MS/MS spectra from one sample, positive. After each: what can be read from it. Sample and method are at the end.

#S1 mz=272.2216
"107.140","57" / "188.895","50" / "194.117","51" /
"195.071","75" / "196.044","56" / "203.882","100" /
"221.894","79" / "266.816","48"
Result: Ion formula probably C15H30NO3+. Some main peaks are unassigned, so the spectrum may be mixed.

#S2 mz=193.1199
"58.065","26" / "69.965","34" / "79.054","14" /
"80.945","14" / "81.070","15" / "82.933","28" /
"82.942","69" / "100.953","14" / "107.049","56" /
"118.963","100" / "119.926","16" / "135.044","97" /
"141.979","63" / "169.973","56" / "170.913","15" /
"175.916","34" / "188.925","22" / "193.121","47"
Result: Ion formula probably C10H18NaO2+. The call may need more than this one scan. Some main peaks are unassigned, so the spectrum may be mixed.

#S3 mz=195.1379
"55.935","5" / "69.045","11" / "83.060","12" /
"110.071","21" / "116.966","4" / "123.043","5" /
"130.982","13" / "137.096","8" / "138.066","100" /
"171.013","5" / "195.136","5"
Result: Ion formula probably C12H19O2+. The call may need more than this one scan.

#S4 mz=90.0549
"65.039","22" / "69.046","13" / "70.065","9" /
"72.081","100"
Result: Ion formula probably C3H8NO2+. The call may need more than this one scan. Some main peaks are unassigned, so the spectrum may be mixed.

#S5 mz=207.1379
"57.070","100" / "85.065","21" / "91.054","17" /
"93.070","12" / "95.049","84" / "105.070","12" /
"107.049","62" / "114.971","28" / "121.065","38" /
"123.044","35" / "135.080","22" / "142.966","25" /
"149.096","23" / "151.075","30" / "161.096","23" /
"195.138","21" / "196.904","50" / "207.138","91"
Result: Precursor loses C2H6O to 161.096, C4H8 to 151.075. Main product ions: 121.065 C8H9O+, 107.049 C7H7O+, 95.049 C6H7O+, 57.070 C4H9+. Ion C13H19O2+, likely [M+H]+ of C13H18O2; structure open.

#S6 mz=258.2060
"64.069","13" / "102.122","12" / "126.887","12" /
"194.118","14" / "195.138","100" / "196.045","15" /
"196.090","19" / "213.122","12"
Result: Ion formula probably C14H28NO3+.
Chance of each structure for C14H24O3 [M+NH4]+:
- ethyl 6-cyclohexyl-6-oxohexanoate, CCOC(=O)CCCCC(=O)C1CCCCC1, p=0.10
- not listed, p=0.90

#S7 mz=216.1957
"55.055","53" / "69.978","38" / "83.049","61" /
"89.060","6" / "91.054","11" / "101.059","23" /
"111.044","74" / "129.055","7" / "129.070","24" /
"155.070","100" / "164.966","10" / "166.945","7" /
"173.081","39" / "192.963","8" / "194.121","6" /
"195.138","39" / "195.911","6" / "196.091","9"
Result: Fragments: 101.059 C5H9O2+, 83.049 C5H7O+, 55.055 C4H7+. Ion C12H26NO2+, likely [M+NH4]+ of C12H22O2; structure open. Some main peaks are unassigned, so the spectrum may be mixed.

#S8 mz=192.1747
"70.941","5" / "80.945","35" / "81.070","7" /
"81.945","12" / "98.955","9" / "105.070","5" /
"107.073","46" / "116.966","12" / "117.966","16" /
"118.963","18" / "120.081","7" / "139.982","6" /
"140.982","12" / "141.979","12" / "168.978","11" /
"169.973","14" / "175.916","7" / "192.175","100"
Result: Peaks explained: 120.081 C8H10N+, 105.070 C8H9+, 81.070 C6H9+. Ion formula probably C13H22N+.
